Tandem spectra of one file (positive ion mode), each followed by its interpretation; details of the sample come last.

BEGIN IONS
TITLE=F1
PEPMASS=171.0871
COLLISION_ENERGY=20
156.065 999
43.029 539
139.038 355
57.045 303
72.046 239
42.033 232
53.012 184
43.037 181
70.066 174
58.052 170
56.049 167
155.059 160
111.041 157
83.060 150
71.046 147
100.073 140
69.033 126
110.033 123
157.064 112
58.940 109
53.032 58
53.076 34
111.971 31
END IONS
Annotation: Best ion formula, uncertain: C6H11N4O2+. (p = 0.71). Elutes at 2.9 min.

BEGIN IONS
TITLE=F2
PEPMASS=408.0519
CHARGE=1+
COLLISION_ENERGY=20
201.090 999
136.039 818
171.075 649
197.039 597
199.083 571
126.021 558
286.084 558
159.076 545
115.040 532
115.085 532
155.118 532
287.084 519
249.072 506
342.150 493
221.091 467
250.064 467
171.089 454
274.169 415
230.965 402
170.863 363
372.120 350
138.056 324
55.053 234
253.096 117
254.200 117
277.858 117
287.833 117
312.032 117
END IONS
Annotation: Small ions: 159.076 C6H11N2O3+, 155.118 C8H15N2O+. Elutes at 2.9 min.

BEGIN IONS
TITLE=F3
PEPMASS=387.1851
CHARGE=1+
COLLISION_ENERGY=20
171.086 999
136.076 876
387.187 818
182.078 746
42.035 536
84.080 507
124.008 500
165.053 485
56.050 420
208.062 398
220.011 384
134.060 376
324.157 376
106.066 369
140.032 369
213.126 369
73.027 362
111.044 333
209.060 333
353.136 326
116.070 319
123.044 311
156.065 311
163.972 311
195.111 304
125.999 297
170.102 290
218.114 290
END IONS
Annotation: Small ions: 156.065 C7H10NO3+, 136.076 C8H10NO+, 123.044 C7H7O2+, 116.070 C5H10NO2+, 111.044 C6H7O2+, 84.080 C5H10N+, 56.050 C3H6N+. Elutes at 2.9 min.

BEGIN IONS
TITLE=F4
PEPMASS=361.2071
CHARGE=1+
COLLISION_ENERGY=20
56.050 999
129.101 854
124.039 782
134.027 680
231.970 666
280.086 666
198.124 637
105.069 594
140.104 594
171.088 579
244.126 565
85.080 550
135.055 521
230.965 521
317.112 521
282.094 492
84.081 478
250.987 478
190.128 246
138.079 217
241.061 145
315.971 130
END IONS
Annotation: Small ions: 129.101 C6H13N2O+, 56.050 C3H6N+. Elutes at 2.9 min.

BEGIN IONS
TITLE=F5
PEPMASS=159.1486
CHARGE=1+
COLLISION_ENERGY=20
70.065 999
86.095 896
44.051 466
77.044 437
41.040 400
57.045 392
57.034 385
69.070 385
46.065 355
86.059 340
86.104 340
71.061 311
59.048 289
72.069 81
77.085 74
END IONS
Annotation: Best ion formula, uncertain: C8H19N2O+. (p = 0.72). Elutes at 2.9 min.

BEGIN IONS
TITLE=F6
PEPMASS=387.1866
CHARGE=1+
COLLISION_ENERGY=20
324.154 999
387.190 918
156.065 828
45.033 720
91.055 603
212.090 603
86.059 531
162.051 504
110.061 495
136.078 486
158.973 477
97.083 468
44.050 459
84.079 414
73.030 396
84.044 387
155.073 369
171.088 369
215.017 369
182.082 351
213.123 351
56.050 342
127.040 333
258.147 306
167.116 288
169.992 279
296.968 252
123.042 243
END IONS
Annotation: Small ions: 156.065 C7H10NO3+, 84.044 C4H6NO+, 45.033 C2H5O+. Elutes at 2.9 min.

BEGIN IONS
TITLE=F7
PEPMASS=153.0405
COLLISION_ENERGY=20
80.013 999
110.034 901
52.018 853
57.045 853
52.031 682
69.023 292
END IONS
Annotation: Neutral losses: HNCO to 110.034. Likely formula C5H4N4O2 ([M+H]+, ion C5H5N4O2+). (p = 0.78). Elutes at 2.9 min.
Possible structures for C5H4N4O2 [M+H]+ (probability): Oxypurinol, O=c1nc2[nH][nH]cc-2c(=O)[nH]1 (0.45) | something else (0.55)

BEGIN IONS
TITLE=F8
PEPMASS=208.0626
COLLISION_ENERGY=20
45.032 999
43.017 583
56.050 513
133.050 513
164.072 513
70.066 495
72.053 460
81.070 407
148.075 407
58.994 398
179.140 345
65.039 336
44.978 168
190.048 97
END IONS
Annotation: Small ions: 81.070 C6H9+, 65.039 C5H5+. Elutes at 2.9 min.

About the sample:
Organism: Homo sapiens
Instrument: Bruker TIMS tof MS
Extract: FASP residue (concentrate)
Material: urine
Run details: chromatography: Reversed phase; Bruker Intensity Solo 1.8 C18-2 (2.1 × 100 mm 1.8 μm 90 Å)
Dataset: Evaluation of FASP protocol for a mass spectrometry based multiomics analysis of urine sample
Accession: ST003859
